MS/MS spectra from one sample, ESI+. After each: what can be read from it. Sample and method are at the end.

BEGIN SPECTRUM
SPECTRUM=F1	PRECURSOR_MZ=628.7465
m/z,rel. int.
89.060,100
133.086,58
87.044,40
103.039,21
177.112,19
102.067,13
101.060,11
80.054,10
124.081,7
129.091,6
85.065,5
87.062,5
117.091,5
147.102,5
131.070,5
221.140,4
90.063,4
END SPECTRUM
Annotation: Small ions: 129.091 C7H13O2+, 103.039 C4H7O3+, 101.060 C5H9O2+, 89.060 C4H9O2+, 87.044 C4H7O2+. Often a marker: 89.060 (polyethylene glycol unit); isomers are possible. Eluted at 8.4 min.

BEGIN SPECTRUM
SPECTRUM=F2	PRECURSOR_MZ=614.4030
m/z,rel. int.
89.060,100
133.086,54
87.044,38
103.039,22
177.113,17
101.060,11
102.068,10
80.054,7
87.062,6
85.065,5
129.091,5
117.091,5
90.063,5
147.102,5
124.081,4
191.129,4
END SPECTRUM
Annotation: Small ions: 103.039 C4H7O3+, 101.060 C5H9O2+, 89.060 C4H9O2+, 87.044 C4H7O2+, 85.065 C5H9O+. Often a marker: 89.060 (polyethylene glycol unit); isomers are possible. Ranked ion formulas (unconfirmed): C34H57NNaO7+ (score 0.11, explains 80%). Eluted at 8.4 min.

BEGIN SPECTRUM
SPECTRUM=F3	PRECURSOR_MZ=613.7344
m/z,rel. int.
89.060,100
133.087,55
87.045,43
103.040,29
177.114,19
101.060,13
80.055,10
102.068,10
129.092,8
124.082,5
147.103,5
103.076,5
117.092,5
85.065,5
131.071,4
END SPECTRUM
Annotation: Small ions: 103.076 C5H11O2+, 103.040 C4H7O3+, 101.060 C5H9O2+, 89.060 C4H9O2+, 87.045 C4H7O2+. Often a marker: 89.060 (polyethylene glycol unit); isomers are possible. Eluted at 8.4 min.

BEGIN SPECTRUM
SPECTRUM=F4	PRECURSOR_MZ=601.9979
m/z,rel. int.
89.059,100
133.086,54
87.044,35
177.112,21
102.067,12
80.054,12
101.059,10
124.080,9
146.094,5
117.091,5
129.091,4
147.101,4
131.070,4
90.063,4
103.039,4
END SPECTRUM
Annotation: Small ions: 89.059 C4H9O2+, 87.044 C4H7O2+. Often a marker: 89.059 (polyethylene glycol unit); isomers are possible. Eluted at 8.4 min.

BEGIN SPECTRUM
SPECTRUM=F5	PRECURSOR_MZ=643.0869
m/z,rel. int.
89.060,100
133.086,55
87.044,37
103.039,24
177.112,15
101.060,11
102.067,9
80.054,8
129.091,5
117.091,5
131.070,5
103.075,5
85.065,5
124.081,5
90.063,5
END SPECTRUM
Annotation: Small ions: 129.091 C7H13O2+, 103.039 C4H7O3+, 101.060 C5H9O2+, 89.060 C4H9O2+, 87.044 C4H7O2+. Often a marker: 89.060 (polyethylene glycol unit); isomers are possible. Ranked ion formulas (unconfirmed): C18H27O25+ (score 0.15, explains 87%); C29H24O15P+ (score 0.12, explains 87%). Eluted at 8.4 min.

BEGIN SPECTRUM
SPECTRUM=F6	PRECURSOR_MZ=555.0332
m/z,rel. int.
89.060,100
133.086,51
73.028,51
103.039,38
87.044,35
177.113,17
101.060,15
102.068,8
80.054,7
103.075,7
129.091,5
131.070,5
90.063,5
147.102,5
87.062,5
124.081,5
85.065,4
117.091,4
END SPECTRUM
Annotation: Small ions: 103.039 C4H7O3+, 101.060 C5H9O2+, 89.060 C4H9O2+, 87.044 C4H7O2+, 73.028 C3H5O2+. Often a marker: 89.060 (polyethylene glycol unit); isomers are possible. Eluted at 8.4 min.

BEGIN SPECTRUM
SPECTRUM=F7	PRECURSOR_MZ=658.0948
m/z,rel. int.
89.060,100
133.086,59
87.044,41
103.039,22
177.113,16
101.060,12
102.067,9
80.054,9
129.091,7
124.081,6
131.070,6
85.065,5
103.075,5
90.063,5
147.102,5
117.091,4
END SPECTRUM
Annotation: Small ions: 129.091 C7H13O2+, 103.039 C4H7O3+, 101.060 C5H9O2+, 89.060 C4H9O2+, 87.044 C4H7O2+. Often a marker: 89.060 (polyethylene glycol unit); isomers are possible. Ranked ion formulas (unconfirmed): C18H28NO25+ (score 0.66, explains 86%). Eluted at 8.4 min.

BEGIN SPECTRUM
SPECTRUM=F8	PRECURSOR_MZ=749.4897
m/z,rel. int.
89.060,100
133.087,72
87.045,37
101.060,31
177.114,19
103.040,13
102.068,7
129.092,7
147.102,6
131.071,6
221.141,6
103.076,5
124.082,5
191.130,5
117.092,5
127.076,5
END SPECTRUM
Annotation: Small ions: 103.076 C5H11O2+, 103.040 C4H7O3+, 101.060 C5H9O2+, 89.060 C4H9O2+, 87.045 C4H7O2+. Often a marker: 89.060 (polyethylene glycol unit); isomers are possible. Eluted at 8.4 min.

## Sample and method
Source: Escherichia coli
Mass spectrometer: Orbitrap ID-X
Method: Orbitrap ID-X LC-MS/MS
Extract: XAD resin
Project: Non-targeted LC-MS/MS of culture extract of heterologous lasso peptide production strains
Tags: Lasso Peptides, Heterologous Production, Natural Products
